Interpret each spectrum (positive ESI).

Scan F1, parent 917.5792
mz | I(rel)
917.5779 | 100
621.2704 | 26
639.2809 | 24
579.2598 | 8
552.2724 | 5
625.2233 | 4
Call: Best ion formula, uncertain: C56H77N4O7+. A better scan would help confirm this. RT 1406 s.
Peak formulas, by exact mass: m/z 579.2598 C34H35N4O5+; m/z 621.2704 C36H37N4O6+; m/z 639.2809 C36H39N4O7+; m/z 917.5779 precursor
Ranked candidates for C56H76N4O7 [M+H]+: C=Cc1c(C)c2cc3nc(c4c5nc(cc6[nH]c(cc1[nH]2)c(C)c6CC)C(C)=C5C(=O)OC4(OC)C(=O)OC)C(CCC(=O)OCC=C(C)CCCC(C)CCCC(C)CCCC(C)C)C3C: 26%; C=Cc1c2[nH]c(c1C)C=C1N=C(C(=C(O)C(=O)OC)C3=NC(=CC4=NC(=C2)C(C)=C4CC)C(C)=C3C(=O)OC)C(CCC(=O)OCC=C(C)CCCC(C)CCCC(C)CCCC(C)C)C1C: 17%; not listed: 57%

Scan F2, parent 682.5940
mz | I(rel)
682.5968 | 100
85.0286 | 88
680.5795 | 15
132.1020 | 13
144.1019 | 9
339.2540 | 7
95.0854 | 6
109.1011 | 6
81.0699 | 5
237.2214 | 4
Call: Ranked ion formulas (unconfirmed): C41H80NO6+ 0.71. Under C41H80NO6+: peaks explained: 339.2540 C20H35O4+, 237.2214 C16H29O+, 109.1011 C8H13+, 95.0854 C7H11+, 85.0286 C4H5O2+, 81.0699 C6H9+. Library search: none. RT 1389 s.

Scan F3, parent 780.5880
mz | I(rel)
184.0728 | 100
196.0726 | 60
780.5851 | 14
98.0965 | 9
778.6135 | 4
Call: Best ion formula, uncertain: C45H83NO7P+. RT 1427 s.
Peak formulas, by exact mass: m/z 98.0965 C6H12N+; m/z 196.0726 C6H15NO4P+; m/z 780.5851 precursor

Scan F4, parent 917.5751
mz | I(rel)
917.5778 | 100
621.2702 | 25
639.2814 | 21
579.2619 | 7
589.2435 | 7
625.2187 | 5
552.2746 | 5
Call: Best ion formula, uncertain: C56H77N4O7+. RT 1391 s.
Peak formulas, by exact mass: m/z 552.2746 C35H38NO5+; m/z 579.2619 C34H35N4O5+; m/z 589.2435 C35H33N4O5+; m/z 621.2702 C36H37N4O6+; m/z 639.2814 C36H39N4O7+; m/z 917.5778 precursor

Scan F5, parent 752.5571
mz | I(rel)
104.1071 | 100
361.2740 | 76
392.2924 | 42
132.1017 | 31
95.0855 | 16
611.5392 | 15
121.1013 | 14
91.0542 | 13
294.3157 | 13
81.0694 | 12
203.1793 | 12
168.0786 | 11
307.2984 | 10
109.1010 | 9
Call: Likely the lipid PE O-38:5 (C43H78NO7P, [M+H]+). RT 1399 s.
Peak formulas, by exact mass: m/z 81.0694 C6H9+; m/z 91.0542 C7H7+; m/z 95.0855 C7H11+; m/z 104.1071 C5H14NO+; m/z 109.1010 C8H13+; m/z 121.1013 C9H13+; m/z 132.1017 C6H14NO2+; m/z 168.0786 C5H15NO3P+; m/z 203.1793 C15H23+; m/z 294.3157 C20H40N+; m/z 307.2984 C21H39O+; m/z 361.2740 C23H37O3+; m/z 611.5392 C41H71O3+

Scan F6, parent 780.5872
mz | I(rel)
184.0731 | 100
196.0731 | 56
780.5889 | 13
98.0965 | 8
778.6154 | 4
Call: Best ion formula, uncertain: C45H83NO7P+. RT 1424 s.
Peak formulas, by exact mass: m/z 98.0965 C6H12N+; m/z 196.0731 C6H15NO4P+; m/z 780.5889 precursor

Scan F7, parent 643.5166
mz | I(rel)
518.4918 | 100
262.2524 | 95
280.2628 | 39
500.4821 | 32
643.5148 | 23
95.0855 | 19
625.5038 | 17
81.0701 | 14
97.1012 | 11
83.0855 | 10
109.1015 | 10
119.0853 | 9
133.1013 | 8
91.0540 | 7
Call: C36H72N2O5P+; most likely C36H71N2O5P as [M+H]+. No structure assigned. RT 1431 s.
Peak formulas, by exact mass: m/z 81.0701 C6H9+; m/z 83.0855 C6H11+; m/z 91.0540 C7H7+; m/z 95.0855 C7H11+; m/z 97.1012 C7H13+; m/z 109.1015 C8H13+; m/z 119.0853 C9H11+; m/z 133.1013 C10H13+; m/z 262.2524 C18H32N+; m/z 280.2628 C18H34NO+; m/z 500.4821 C34H62NO+; m/z 518.4918 C34H64NO2+; m/z 625.5038 C36H70N2O4P+; m/z 643.5148 precursor
Ranked candidates for C36H71N2O5P [M+H]+: CCCCCCCCCC=CCCC=CC(O)C(COP(=O)(O)CCN)NC(=O)CCCCCCCCCCCCCCC: 35%; not listed: 65%

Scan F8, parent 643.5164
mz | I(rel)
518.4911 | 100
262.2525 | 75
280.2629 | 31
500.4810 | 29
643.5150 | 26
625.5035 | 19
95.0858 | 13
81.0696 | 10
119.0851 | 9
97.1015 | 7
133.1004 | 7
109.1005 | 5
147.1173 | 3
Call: C36H72N2O5P+; most likely C36H71N2O5P as [M+H]+. No structure assigned. RT 1444 s.
Peak formulas, by exact mass: m/z 81.0696 C6H9+; m/z 95.0858 C7H11+; m/z 97.1015 C7H13+; m/z 109.1005 C8H13+; m/z 119.0851 C9H11+; m/z 133.1004 C10H13+; m/z 262.2525 C18H32N+; m/z 280.2629 C18H34NO+; m/z 500.4810 C34H62NO+; m/z 518.4911 C34H64NO2+; m/z 625.5035 C36H70N2O4P+; m/z 643.5150 precursor
Ranked candidates for C36H71N2O5P [M+H]+: CCCCCCCCCC=CCCC=CC(O)C(COP(=O)(O)CCN)NC(=O)CCCCCCCCCCCCCCC: 35%; not listed: 65%

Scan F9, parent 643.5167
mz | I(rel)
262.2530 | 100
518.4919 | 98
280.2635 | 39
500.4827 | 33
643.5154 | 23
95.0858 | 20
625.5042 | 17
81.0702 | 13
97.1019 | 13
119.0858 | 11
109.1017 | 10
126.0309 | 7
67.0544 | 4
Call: C36H72N2O5P+; most likely C36H71N2O5P as [M+H]+. No structure assigned. RT 1446 s.
Peak formulas, by exact mass: m/z 67.0544 C5H7+; m/z 81.0702 C6H9+; m/z 95.0858 C7H11+; m/z 97.1019 C7H13+; m/z 109.1017 C8H13+; m/z 119.0858 C9H11+; m/z 126.0309 C2H9NO3P+; m/z 262.2530 C18H32N+; m/z 280.2635 C18H34NO+; m/z 500.4827 C34H62NO+; m/z 518.4919 C34H64NO2+; m/z 625.5042 C36H70N2O4P+; m/z 643.5154 precursor
Ranked candidates for C36H71N2O5P [M+H]+: CCCCCCCCCC=CCCC=CC(O)C(COP(=O)(O)CCN)NC(=O)CCCCCCCCCCCCCCC: 35%; not listed: 65%

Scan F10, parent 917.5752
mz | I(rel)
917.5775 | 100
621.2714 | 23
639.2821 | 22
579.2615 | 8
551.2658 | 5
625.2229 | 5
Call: Tentatively C=Cc1c(C)c2cc3nc(c4c5nc(cc6[nH]c(cc1[nH]2)c(C)c6CC)C(C)=C5C(=O)OC4(OC)C(=O)OC)C(CCC(=O)OCC=C(C)CCCC(C)CCCC(C)CCCC(C)C)C3C or a related isomer (C56H76N4O7, [M+H]+). A better scan would help confirm this. RT 1404 s.
Peak formulas, by exact mass: m/z 551.2658 C33H35N4O4+; m/z 579.2615 C34H35N4O5+; m/z 621.2714 C36H37N4O6+; m/z 639.2821 C36H39N4O7+; m/z 917.5775 precursor
Ranked candidates for C56H76N4O7 [M+H]+: C=Cc1c(C)c2cc3nc(c4c5nc(cc6[nH]c(cc1[nH]2)c(C)c6CC)C(C)=C5C(=O)OC4(OC)C(=O)OC)C(CCC(=O)OCC=C(C)CCCC(C)CCCC(C)CCCC(C)C)C3C: 60%; not listed: 40%

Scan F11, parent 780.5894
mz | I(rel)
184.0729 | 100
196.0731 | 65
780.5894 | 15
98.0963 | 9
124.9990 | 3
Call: Best ion formula, uncertain: C45H83NO7P+. RT 1429 s.
Peak formulas, by exact mass: m/z 98.0963 C6H12N+; m/z 196.0731 C6H15NO4P+; m/z 780.5894 precursor

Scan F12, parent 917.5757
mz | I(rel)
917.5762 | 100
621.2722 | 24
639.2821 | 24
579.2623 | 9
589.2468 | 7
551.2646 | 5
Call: Best ion formula, uncertain: C56H77N4O7+. RT 1403 s.
Peak formulas, by exact mass: m/z 551.2646 C33H35N4O4+; m/z 579.2623 C34H35N4O5+; m/z 589.2468 C35H33N4O5+; m/z 621.2722 C36H37N4O6+; m/z 639.2821 C36H39N4O7+; m/z 917.5762 precursor

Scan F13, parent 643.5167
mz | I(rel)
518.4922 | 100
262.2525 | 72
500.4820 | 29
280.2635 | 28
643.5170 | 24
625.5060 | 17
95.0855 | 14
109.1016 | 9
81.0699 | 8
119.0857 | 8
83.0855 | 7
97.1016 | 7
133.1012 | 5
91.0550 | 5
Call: C36H72N2O5P+; most likely C36H71N2O5P as [M+H]+. No structure assigned. RT 1430 s.
Peak formulas, by exact mass: m/z 81.0699 C6H9+; m/z 83.0855 C6H11+; m/z 91.0550 C7H7+; m/z 95.0855 C7H11+; m/z 97.1016 C7H13+; m/z 109.1016 C8H13+; m/z 119.0857 C9H11+; m/z 133.1012 C10H13+; m/z 262.2525 C18H32N+; m/z 280.2635 C18H34NO+; m/z 500.4820 C34H62NO+; m/z 518.4922 C34H64NO2+; m/z 625.5060 C36H70N2O4P+; m/z 643.5170 precursor
Ranked candidates for C36H71N2O5P [M+H]+: CCCCCCCCCC=CCCC=CC(O)C(COP(=O)(O)CCN)NC(=O)CCCCCCCCCCCCCCC: 35%; not listed: 65%

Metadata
Species: Orbicella faveolata
Instrument: impact II
Preparation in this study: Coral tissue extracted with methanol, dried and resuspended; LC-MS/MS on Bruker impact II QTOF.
Material: coral tissue extract
Time: Summer
Title: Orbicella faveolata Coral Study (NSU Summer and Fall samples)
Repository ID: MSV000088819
